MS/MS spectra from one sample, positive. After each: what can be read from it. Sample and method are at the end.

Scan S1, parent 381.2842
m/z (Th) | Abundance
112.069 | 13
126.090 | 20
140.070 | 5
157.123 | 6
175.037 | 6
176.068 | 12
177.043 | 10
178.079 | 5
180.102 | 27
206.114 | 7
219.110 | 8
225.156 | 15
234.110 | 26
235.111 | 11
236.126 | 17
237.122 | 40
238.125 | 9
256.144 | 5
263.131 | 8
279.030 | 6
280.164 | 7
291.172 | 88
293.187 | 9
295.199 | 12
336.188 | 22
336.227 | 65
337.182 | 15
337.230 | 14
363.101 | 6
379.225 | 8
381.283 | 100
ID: Tentative composition C20H37N4O3+. This scan alone may not settle the call. RT 757 s.

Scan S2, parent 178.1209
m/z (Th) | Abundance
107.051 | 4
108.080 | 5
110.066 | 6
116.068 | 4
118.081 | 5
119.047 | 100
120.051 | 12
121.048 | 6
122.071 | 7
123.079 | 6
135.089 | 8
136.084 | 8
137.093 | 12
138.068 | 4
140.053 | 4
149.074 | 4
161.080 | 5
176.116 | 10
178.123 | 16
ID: Ion formula C11H16NO+; adduct and structure open. This scan alone may not settle the call. Some main peaks are unassigned, so the spectrum may be mixed. RT 784 s.

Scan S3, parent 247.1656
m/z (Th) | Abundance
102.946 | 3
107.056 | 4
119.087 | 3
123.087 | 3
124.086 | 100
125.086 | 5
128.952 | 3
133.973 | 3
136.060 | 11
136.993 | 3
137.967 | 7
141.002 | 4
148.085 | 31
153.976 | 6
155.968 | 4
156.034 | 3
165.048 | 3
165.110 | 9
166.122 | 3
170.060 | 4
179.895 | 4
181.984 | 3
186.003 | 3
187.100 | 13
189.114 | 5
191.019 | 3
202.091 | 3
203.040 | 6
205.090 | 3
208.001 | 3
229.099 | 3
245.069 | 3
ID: Tentative composition C12H19N6+. This scan alone may not settle the call. Estimated probability 0.84. RT 785 s.

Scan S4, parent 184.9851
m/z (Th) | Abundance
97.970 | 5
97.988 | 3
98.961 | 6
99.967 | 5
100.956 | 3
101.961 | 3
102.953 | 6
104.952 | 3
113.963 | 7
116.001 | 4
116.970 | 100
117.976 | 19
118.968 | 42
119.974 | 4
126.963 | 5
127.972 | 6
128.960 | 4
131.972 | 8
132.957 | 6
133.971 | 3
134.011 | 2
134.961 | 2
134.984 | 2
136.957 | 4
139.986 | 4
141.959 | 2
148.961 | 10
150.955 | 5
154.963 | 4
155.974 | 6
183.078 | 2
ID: Reads as inorganic or metal-containing ion. Estimated probability 0.80. RT 786 s.

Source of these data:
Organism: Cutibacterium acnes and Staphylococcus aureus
MS platform: maXis
This injection: strain: KPA171202 and JE2; method: C18 reversed phase, ESI positive, maXis Q-TOF; setting: anaerobic culture; material: culture supernatant XAD16 extract; treatment: coculture; medium: BHI liquid medium
Dataset: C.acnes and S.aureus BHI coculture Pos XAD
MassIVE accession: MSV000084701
